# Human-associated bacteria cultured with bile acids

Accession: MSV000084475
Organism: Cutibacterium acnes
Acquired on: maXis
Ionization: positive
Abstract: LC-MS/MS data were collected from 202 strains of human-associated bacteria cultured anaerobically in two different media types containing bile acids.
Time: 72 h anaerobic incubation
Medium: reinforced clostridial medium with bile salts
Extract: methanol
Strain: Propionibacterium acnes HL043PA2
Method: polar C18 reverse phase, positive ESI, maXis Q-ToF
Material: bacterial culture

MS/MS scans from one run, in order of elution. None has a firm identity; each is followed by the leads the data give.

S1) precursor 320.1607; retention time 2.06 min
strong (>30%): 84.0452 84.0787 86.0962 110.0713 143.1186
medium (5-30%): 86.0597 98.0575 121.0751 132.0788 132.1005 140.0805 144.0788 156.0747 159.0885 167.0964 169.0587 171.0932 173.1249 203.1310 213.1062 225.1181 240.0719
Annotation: Ion formula probably C16H22N3O4+.

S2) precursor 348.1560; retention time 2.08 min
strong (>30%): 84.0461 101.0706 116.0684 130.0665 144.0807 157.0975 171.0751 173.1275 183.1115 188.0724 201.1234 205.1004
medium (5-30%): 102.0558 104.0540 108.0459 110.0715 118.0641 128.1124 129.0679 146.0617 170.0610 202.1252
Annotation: Ion formula probably C17H22N3O5+. This scan alone may not settle the call.

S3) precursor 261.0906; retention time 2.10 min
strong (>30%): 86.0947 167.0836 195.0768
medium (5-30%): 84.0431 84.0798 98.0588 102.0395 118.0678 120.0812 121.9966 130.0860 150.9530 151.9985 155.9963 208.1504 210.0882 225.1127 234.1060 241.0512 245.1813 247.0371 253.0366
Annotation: Ion formula probably C10H17N2O4S+. This scan alone may not settle the call.

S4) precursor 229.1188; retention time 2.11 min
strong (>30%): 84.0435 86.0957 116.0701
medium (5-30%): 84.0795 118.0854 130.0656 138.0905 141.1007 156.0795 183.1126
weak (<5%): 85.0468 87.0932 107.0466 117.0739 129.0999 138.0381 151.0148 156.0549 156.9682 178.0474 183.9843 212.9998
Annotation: Likely formula C10H16N2O4 ([M+H]+, ion C10H17N2O4+). Likely class: Carboxylic acids and derivatives.
Peaks:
  m/z 183.1126 C9H15N2O2+ (loss of CH2O2)
  m/z 138.0905 C8H12NO+ (loss of C2H5NO3)
  m/z 130.0656 C9H8N+ (loss of CH9NO4)
  m/z 118.0854 C5H12NO2+ (loss of C5H5NO2)
  m/z 116.0701 C5H10NO2+ (loss of C5H7NO2)
  m/z 86.0957 C5H12N+ (loss of C5H5NO4)
  m/z 84.0435 C4H6NO+ (loss of C6H11NO3)

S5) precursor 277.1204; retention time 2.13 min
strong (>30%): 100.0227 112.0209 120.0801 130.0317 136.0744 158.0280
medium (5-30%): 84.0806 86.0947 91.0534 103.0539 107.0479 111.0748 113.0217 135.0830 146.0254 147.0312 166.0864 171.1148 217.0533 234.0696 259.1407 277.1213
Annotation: By mass alone: 120.0801 C8H10N+, 103.0539 C8H7+, 91.0534 C7H7+, 84.0806 C5H10N+.

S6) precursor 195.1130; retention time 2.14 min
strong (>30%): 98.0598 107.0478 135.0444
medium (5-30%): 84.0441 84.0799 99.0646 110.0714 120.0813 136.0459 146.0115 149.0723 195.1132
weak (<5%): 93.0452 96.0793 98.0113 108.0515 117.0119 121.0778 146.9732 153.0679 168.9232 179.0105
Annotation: The ion is C10H15N2O2+. This scan alone may not settle the call.
Peaks:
  m/z 195.1132 C10H15N2O2+ precursor
  m/z 135.0444 C8H7O2+ (loss of C2H8N2)
  m/z 120.0813 C8H10N+ (loss of C2H5NO2)
  m/z 98.0598 C5H8NO+ (loss of C5H7NO)
  m/z 84.0799 C5H10N+ (loss of C5H5NO2)
  m/z 84.0441 C4H6NO+ (loss of C6H9NO)

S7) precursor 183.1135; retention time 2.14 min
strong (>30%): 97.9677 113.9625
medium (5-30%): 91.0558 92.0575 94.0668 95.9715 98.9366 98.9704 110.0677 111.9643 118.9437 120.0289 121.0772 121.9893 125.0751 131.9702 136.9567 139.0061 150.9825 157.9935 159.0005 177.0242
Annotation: Ion formula probably C9H15N2O2+. This scan alone may not settle the call. Some main peaks are unassigned, so the spectrum may be mixed.

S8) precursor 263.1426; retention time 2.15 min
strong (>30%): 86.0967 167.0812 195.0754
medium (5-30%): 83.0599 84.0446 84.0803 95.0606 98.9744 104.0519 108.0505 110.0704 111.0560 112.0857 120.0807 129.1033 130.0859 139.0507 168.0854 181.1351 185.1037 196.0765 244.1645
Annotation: Likely formula C11H22N2O3S ([M+H]+, ion C11H23N2O3S+). This scan alone may not settle the call.
Peaks:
  m/z 167.0812 C8H11N2O2+ (loss of C3H12OS)
  m/z 139.0507 C6H7N2O2+ (loss of C5H16OS)
  m/z 130.0859 C6H12NO2+ (loss of C5H11NOS)
  m/z 120.0807 C8H10N+ (loss of C3H13NO3S)
  m/z 111.0560 C5H7N2O+ (loss of C6H16O2S)
  m/z 104.0519 C4H10NS+ (loss of C7H13NO3)
  m/z 95.0606 C5H7N2+ (loss of C6H16O3S)
  m/z 86.0967 C5H12N+ (loss of C6H11NO3S)
  m/z 84.0803 C5H10N+ (loss of C6H13NO3S)
  m/z 84.0446 C4H6NO+ (loss of C7H17NO2S)
  m/z 83.0599 C4H7N2+ (loss of C7H16O3S)
